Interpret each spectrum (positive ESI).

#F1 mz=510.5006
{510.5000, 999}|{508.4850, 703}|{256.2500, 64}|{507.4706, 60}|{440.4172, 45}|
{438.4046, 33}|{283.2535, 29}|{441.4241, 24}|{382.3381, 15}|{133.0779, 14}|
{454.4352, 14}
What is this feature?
Tentative formulas, best first: C36H64N+ (37% of fragment height). tR 646 s.

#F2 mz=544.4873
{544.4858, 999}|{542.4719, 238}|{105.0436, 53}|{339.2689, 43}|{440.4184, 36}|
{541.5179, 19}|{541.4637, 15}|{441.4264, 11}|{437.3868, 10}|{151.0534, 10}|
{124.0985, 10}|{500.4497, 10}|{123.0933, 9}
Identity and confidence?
Tentative formulas, best first: C34H62N3O2+ (77% of fragment height). tR 655 s.

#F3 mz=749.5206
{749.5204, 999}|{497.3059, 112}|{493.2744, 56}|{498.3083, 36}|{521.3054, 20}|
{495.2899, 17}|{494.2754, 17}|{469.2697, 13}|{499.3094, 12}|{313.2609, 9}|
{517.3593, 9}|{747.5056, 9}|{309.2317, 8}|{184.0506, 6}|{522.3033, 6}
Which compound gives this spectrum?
Unassigned. tR 542 s.

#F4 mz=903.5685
{591.2598, 999} C35H35N4O5+|{901.5526, 808}|{592.2650, 417}|{903.5622, 251} precursor|{883.5427, 205}|
{884.5463, 155}|{531.2397, 127}|{837.4789, 117}|{885.5540, 97} C55H73N4O6+|{593.2644, 89}|
{607.2514, 76} C35H35N4O6+|{559.2329, 72} C34H31N4O4+|{532.2388, 66} C30H34N3O6+|{901.6382, 62}|{851.5158, 59} C54H67N4O5+|
{823.5152, 57} C53H67N4O4+|{608.2578, 46} C37H38NO7+|{838.4885, 45}
Identity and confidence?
Ion C55H75N4O7+, likely [M+H]+ of C55H74N4O7; structure open. This scan alone may not settle the call. tR 643 s.
Possible structures for C55H74N4O7 [M+H]+ (probability): C=Cc1c(C)c2cc3nc(c4c5nc(cc6[nH]c(cc1[nH]2)c(C)c6CC)C(C)=C5C(=O)OC4(O)C(=O)OC)C(CCC(=O)OCC=C(C)CCCC(C)CCCC(C)CCCC(C)C)C3C: 7%; CCC1=C(C)C2=NC1=CC1=C(C)C3=C(O)C(O)(C(=O)OC)C(=C4NC(=CC5=NC(=C2)C(C(C)=O)=C5C)C(C)C4CCC(=O)OCC=C(C)CCCC(C)CCCC(C)CCCC(C)C)C3=N1: 4%; other: 89%

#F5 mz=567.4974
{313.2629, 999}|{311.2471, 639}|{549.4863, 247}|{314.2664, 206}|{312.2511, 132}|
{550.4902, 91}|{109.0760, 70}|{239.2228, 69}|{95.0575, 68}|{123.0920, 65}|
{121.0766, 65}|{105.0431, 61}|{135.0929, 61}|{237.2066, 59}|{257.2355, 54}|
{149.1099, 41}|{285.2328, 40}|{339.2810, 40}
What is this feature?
Neutral losses: H2O to 549.4863. tR 566 s.

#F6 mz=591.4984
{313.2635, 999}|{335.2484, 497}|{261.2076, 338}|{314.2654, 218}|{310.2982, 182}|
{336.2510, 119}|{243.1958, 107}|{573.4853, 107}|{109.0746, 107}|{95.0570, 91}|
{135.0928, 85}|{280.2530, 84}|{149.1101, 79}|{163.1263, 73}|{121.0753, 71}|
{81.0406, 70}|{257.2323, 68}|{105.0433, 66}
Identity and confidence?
Neutral losses: H2O to 573.4853. tR 550 s.

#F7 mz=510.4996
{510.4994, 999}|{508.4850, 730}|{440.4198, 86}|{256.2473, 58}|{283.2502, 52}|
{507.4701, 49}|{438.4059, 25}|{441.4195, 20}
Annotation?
Tentative formulas, best first: C36H64N+ (49% of fragment height). tR 648 s.

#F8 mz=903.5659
{591.2605, 999} C35H35N4O5+|{901.5522, 749}|{592.2615, 390}|{903.5620, 220} precursor|{531.2360, 191}|
{883.5482, 163}|{837.4865, 122} C53H65N4O5+|{884.5489, 93}|{559.2324, 85} C34H31N4O4+|{838.4849, 85}|
{823.5278, 78}|{593.2683, 74} C36H37N2O6+|{851.5171, 73} C54H67N4O5+|{885.5463, 57} C55H73N4O6+|{607.2498, 54}|
{532.2377, 49}|{839.4919, 44} C54H67N2O6+|{476.2535, 41}
Annotation?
Ion C55H75N4O7+, likely [M+H]+ of C55H74N4O7; structure open. This scan alone may not settle the call. tR 644 s.
Possible structures for C55H74N4O7 [M+H]+ (probability): C=Cc1c(C)c2cc3nc(c4c5nc(cc6[nH]c(cc1[nH]2)c(C)c6CC)C(C)=C5C(=O)OC4(O)C(=O)OC)C(CCC(=O)OCC=C(C)CCCC(C)CCCC(C)CCCC(C)C)C3C: 7%; CCC1=C(C)C2=NC1=CC1=C(C)C3=C(O)C(O)(C(=O)OC)C(=C4NC(=CC5=NC(=C2)C(C(C)=O)=C5C)C(C)C4CCC(=O)OCC=C(C)CCCC(C)CCCC(C)CCCC(C)C)C3=N1: 4%; other: 89%

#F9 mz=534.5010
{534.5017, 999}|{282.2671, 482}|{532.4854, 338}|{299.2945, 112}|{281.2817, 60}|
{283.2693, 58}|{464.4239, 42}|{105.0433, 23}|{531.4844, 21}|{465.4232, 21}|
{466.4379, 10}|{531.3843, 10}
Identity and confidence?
Tentative formulas, best first: C33H64N3O2+ (69% of fragment height). tR 616 s.

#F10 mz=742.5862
{262.2394, 999} C14H32NO3+|{544.5064, 267} C36H66NO2+|{263.2425, 184}|{562.5153, 172} C36H68NO3+|{280.2505, 121}|
{545.5097, 112}|{250.2379, 109}|{546.5203, 80} C36H68NO2+|{724.5767, 73} C42H78NO8+|{563.5209, 70}|
{532.5032, 64} C35H66NO2+|{300.2799, 59}|{299.0496, 47}|{233.2111, 43} C13H29O3+|{184.0539, 38}|
{245.2117, 34}|{497.3002, 30}|{725.5761, 30}
Which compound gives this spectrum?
Ion formula probably C42H80NO9+. tR 531 s.

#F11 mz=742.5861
{262.2395, 999} C14H32NO3+|{544.5070, 236} C36H66NO2+|{263.2436, 203}|{562.5184, 152} C36H68NO3+|{545.5096, 104}|
{280.2516, 100}|{250.2413, 94}|{564.5336, 88} C36H70NO3+|{563.5196, 79} C40H67O+|{300.2788, 76}|
{546.5219, 66} C36H68NO2+|{724.5694, 59} C42H78NO8+|{532.5068, 58} C35H66NO2+|{233.2110, 55} C13H29O3+|{245.2106, 49} C14H29O3+|
{282.2669, 34}|{264.2495, 32}|{725.5776, 31}
What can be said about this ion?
Ion formula probably C42H80NO9+. tR 534 s.

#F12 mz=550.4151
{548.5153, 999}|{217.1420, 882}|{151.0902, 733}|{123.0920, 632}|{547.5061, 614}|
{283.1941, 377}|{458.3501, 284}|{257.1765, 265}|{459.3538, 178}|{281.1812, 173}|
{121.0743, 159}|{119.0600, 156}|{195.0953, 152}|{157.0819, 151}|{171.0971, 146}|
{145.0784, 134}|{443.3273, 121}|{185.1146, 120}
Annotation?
Neutral losses: C3H9NO2 to 459.3538. tR 662 s.

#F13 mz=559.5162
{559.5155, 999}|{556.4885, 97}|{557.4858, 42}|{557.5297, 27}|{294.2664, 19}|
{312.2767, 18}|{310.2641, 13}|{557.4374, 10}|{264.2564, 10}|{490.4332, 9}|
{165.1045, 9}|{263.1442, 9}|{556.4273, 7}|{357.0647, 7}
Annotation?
Reads as inorganic or metal-containing ion. This scan alone may not settle the call. tR 619 s.

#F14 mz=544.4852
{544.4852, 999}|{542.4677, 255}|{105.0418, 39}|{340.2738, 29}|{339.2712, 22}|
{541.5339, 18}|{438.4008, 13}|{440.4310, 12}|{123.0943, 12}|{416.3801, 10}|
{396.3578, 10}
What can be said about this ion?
Tentative formulas, best first: C34H62N3O2+ (65% of fragment height). tR 651 s.

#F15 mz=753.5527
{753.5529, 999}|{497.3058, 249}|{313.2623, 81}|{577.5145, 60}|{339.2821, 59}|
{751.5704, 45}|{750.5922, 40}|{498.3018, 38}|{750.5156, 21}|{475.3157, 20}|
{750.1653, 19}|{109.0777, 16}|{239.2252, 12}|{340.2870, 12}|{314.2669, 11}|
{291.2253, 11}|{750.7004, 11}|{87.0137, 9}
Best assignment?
Neutral losses: C6H8O6 to 577.5145. tR 599 s.

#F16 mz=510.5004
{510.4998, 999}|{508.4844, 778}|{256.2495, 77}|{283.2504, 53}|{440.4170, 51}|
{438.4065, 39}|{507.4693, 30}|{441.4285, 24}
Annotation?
Tentative formulas, best first: C36H64N+ (50% of fragment height). tR 652 s.

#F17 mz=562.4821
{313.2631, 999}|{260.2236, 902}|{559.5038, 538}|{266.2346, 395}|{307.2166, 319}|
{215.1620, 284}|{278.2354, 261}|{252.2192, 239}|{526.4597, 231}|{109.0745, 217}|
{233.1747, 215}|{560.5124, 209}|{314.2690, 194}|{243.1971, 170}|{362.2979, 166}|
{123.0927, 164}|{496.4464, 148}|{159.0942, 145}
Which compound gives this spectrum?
Neutral losses: 2 H2O to 526.4597. tR 523 s.

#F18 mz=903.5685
{607.2551, 999} C35H35N4O6+|{625.2665, 376} C35H37N4O7+|{608.2578, 369}|{903.5690, 248} precursor|{589.2426, 211} C35H33N4O5+|
{626.2672, 161}|{885.5549, 141} C55H73N4O6+|{591.2613, 100} C35H35N4O5+|{547.2296, 96} C33H31N4O4+|{624.2549, 92}|
{590.2434, 86}|{609.2629, 82}|{837.4760, 82}|{886.5626, 55}|{605.2382, 48} C35H33N4O6+|
{606.2435, 45} C37H36NO7+|{575.2263, 42} C34H31N4O5+|{627.2664, 34}
Identity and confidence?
Ion C55H75N4O7+, likely [M+H]+ of C55H74N4O7; structure open. This scan alone may not settle the call. tR 653 s.
Possible structures for C55H74N4O7 [M+H]+ (probability): C=Cc1c(C)c2cc3nc(c4c5nc(cc6[nH]c(cc1[nH]2)c(C)c6CC)C(C)=C5C(=O)OC4(O)C(=O)OC)C(CCC(=O)OCC=C(C)CCCC(C)CCCC(C)CCCC(C)C)C3C: 6%; CCC1=C(C)C2=NC1=CC1=C(C)C3=C(O)C(O)(C(=O)OC)C(=C4NC(=CC5=NC(=C2)C(C(C)=O)=C5C)C(C)C4CCC(=O)OCC=C(C)CCCC(C)CCCC(C)CCCC(C)C)C3=N1: 4%; other: 90%

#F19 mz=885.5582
{885.5573, 999} precursor|{607.2549, 352} C35H35N4O6+|{591.2612, 160} C35H35N4O5+|{609.2673, 157} C35H37N4O6+|{608.2592, 157}|
{547.2331, 73} C33H31N4O4+|{606.2457, 61}|{592.2626, 57}|{548.2388, 53} C35H34NO5+|{610.2721, 40}|
{531.2410, 28} C33H31N4O3+|{549.2467, 27} C33H33N4O4+|{593.2665, 14}|{589.2414, 14}|{753.5528, 13}|
{559.2324, 13}|{869.5589, 13}|{870.5699, 12}
Identity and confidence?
Ion C55H73N4O6+, likely [M+H]+ of C55H72N4O6; structure open. tR 593 s.
Possible structures for C55H72N4O6 [M+H]+ (probability): C=CC1=C(C)C2=NC1=CC1=NC(=C(CC)C1=CO)C=c1[nH]c3c(c1C)C(=O)C(C(=O)OC)C=3C1=NC(=C2)C(C)C1CCC(=O)OCC=C(C)CCCC(C)CCCC(C)CCCC(C)C: 30%; C=CC1=C(C)C2=NC1=CC1=NC(=CC3=NC4=C(C5=NC(=C2)C(C)C5CCC(=O)OCC=C(C)CCCC(C)CCCC(C)CCCC(C)C)C(O)(C(=O)OC)C(=O)C4=C3C)C(CC)=C1C: 7%; C=CC1=C2C=C3N=C(C=c4[nH]c5c(c4C)C(=O)C(C(=O)OC)C=5C4=NC(=CC(=N2)C1=CO)C(C)C4CCC(=O)OCC=C(C)CCCC(C)CCCC(C)CCCC(C)C)C(CC)=C3C: 4%; other: 59%

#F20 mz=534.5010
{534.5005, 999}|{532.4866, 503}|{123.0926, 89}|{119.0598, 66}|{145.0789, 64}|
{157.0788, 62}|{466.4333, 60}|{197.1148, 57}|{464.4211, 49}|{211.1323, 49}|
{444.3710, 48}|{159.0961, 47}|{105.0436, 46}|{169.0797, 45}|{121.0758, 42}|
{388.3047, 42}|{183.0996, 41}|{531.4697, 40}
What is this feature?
Neutral losses: C5H8 to 466.4333. tR 667 s.

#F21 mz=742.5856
{262.2397, 999} C14H32NO3+|{544.5073, 246} C36H66NO2+|{263.2434, 198}|{562.5175, 174} C36H68NO3+|{280.2512, 121}|
{250.2392, 100}|{545.5109, 96}|{563.5220, 70}|{724.5748, 64} C42H78NO8+|{546.5198, 61} C36H68NO2+|
{300.2780, 57}|{532.5073, 56} C35H66NO2+|{233.2106, 42} C13H29O3+|{245.2115, 38}|{725.5769, 38}|
{281.2550, 29}|{533.5087, 23}|{264.2491, 23}
Identity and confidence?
Tentatively the lipid HexCer 36:2;O3 (C42H79NO9, [M+H]+). tR 529 s.

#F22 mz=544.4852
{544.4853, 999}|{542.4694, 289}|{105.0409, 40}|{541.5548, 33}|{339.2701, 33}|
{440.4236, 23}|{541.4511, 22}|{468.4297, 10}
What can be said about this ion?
Tentative formulas, best first: C34H62N3O2+ (53% of fragment height). tR 654 s.

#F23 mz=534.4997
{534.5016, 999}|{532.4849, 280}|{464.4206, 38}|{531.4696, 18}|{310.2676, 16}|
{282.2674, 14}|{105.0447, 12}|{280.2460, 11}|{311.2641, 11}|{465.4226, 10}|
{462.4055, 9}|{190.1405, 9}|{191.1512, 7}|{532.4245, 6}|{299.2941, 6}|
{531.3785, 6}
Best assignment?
Tentative formulas, best first: C33H64N3O2+ (61% of fragment height). tR 611 s.

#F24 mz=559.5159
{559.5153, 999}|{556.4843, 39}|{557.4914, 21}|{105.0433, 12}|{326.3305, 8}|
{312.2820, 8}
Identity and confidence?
Reads as inorganic or metal-containing ion. This scan alone may not settle the call. tR 617 s.

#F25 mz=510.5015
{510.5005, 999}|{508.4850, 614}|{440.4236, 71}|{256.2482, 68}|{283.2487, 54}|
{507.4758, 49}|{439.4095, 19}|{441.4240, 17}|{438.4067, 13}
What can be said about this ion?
Tentative formulas, best first: C36H64N+ (52% of fragment height). tR 651 s.

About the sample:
Source: Cyanobacteria
Mass spectrometer: maXis
Method: C18 reversed phase, ESI, maXis Q-TOF
Project: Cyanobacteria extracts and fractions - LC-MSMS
